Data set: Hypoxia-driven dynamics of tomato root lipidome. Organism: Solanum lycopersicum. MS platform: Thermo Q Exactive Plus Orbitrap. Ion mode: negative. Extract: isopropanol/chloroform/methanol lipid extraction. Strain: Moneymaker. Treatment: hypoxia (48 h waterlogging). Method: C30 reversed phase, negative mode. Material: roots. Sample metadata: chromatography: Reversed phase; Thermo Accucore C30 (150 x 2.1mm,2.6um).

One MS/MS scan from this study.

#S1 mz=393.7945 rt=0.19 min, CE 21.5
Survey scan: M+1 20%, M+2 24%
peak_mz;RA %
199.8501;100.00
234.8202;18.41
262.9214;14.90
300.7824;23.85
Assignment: Likely inorganic or metal-containing ion. Confidence 0.65.
